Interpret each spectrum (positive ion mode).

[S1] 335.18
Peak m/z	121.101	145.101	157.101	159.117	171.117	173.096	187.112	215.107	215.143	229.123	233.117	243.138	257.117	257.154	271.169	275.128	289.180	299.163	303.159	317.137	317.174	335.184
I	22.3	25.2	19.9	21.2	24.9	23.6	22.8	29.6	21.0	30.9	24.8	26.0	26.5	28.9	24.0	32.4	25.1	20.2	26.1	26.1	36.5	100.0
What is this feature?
Likely calcium adduct ion: CaC14H33NO3S+. Eluted at 7.9 min.

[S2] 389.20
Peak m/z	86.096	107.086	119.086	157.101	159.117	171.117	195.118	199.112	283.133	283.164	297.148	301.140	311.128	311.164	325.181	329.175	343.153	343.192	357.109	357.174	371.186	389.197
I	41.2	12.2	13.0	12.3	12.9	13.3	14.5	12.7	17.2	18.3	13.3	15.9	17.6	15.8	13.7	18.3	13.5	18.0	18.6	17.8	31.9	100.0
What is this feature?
Small ions: 171.117 C13H15+, 159.117 C12H15+, 119.086 C9H11+, 107.086 C8H11+, 86.096 C5H12N+. Eluted at 8.0 min.

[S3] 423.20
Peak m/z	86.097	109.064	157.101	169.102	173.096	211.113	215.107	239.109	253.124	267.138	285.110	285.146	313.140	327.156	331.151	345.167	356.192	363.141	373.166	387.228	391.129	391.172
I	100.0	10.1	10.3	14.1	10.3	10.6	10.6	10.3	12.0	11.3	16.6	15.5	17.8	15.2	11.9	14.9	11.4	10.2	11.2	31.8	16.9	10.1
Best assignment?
Small ions: 169.102 C13H13+, 86.097 C5H12N+. Eluted at 7.9 min.

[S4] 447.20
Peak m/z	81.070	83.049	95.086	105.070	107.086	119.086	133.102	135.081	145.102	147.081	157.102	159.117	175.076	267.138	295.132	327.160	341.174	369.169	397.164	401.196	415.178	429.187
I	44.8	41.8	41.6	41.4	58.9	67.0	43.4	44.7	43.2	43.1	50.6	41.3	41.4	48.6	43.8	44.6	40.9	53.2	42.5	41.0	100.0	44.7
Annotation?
Small ions: 135.081 C9H11O+, 133.102 C10H13+, 119.086 C9H11+, 107.086 C8H11+, 105.070 C8H9+, 95.086 C7H11+, 83.049 C5H7O+, 81.070 C6H9+. Eluted at 8.0 min.

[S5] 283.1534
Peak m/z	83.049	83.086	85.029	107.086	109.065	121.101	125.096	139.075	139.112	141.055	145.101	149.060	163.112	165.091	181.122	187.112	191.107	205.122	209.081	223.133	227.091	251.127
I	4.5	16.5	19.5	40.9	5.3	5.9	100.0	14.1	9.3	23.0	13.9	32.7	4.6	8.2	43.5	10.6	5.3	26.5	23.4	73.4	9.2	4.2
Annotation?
Small ions: 165.091 C10H13O2+, 141.055 C7H9O3+, 139.112 C9H15O+, 125.096 C8H13O+, 121.101 C9H13+, 107.086 C8H11+, 85.029 C4H5O2+, 83.086 C6H11+. Eluted at 7.9 min.

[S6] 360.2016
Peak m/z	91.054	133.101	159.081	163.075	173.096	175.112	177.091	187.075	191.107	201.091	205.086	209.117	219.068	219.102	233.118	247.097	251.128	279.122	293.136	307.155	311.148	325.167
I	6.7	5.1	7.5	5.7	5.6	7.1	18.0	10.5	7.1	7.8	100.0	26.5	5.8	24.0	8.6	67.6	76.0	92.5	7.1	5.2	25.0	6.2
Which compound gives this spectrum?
Likely calcium adduct ion: CaC12H33N4O4Na+. Eluted at 7.8 min.

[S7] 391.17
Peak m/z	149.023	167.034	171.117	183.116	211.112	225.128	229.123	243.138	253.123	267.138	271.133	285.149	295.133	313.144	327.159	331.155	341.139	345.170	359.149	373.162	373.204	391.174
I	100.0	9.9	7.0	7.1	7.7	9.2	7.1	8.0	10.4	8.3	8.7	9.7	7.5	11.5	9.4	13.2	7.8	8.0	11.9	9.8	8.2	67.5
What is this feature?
Small ions: 171.117 C13H15+. Eluted at 7.8 min.

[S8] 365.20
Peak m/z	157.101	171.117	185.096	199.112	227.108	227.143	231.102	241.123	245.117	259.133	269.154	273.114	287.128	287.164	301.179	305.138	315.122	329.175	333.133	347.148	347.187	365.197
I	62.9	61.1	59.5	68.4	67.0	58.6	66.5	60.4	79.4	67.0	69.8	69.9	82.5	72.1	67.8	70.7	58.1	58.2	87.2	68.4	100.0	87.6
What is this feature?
Likely calcium adduct ion: CaC16H36NO3Cl+. Eluted at 8.0 min.

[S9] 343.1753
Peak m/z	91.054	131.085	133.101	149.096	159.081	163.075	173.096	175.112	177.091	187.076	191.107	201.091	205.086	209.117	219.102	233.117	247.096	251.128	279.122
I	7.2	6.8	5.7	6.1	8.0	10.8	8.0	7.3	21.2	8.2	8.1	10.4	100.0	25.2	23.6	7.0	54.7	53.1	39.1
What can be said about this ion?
Small ions: 149.096 C10H13O+, 133.101 C10H13+, 131.085 C10H11+, 91.054 C7H7+. Eluted at 7.8 min.

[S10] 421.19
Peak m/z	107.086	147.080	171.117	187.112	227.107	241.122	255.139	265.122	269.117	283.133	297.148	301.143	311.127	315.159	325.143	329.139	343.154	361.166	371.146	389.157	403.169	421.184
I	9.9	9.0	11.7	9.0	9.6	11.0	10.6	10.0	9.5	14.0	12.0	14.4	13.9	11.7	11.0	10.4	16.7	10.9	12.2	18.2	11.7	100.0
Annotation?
Likely calcium adduct ion: CaC18H36NO5Cl+. Eluted at 8.0 min.

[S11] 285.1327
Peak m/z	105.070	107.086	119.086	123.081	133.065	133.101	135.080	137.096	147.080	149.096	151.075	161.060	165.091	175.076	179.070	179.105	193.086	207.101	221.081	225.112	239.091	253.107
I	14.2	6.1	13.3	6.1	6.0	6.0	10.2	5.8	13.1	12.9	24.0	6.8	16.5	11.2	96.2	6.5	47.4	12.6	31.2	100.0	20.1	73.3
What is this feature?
Small ions: 149.096 C10H13O+, 137.096 C9H13O+, 135.080 C9H11O+, 133.101 C10H13+, 123.081 C8H11O+, 119.086 C9H11+, 107.086 C8H11+, 105.070 C8H9+. Eluted at 8.1 min.

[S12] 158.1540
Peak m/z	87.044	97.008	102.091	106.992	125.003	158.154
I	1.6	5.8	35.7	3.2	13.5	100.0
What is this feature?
Small ions: 102.091 C5H12NO+. Eluted at 8.1 min.

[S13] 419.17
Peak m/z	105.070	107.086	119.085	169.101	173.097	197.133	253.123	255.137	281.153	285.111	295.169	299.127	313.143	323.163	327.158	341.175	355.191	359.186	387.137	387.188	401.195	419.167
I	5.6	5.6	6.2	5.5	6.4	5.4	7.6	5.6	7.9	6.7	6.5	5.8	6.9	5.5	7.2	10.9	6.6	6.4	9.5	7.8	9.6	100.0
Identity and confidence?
Likely calcium adduct ion: CaC16H31N2O8+. Eluted at 8.1 min.

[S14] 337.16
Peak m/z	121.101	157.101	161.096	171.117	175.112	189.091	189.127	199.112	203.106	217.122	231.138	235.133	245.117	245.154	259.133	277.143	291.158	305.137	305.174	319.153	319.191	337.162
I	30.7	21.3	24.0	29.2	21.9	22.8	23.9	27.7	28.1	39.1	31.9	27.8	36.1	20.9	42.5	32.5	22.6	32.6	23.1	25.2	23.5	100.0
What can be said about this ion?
Likely calcium adduct ion: CaC13H31NO4S+. Eluted at 8.1 min.

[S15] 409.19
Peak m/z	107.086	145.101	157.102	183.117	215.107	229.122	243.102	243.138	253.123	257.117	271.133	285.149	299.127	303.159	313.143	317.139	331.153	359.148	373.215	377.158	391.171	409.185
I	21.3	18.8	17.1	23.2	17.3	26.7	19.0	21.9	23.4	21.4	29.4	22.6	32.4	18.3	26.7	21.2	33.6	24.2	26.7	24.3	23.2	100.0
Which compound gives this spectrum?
Likely calcium adduct ion: CaC17H36NO5Cl+. Eluted at 8.0 min.

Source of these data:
Source given for the study: environmental samples
Mass spectrometer: Q Exactive
Preparation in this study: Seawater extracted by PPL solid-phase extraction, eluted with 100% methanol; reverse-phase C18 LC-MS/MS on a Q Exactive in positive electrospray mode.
Sample: extract: PPL solid-phase extraction, methanol elution; material: seawater dissolved organic matter; method: C18 reverse phase, positive ESI, Q Exactive; latitude and longitude as deposited: 34.85 N, 121.42 W
Project: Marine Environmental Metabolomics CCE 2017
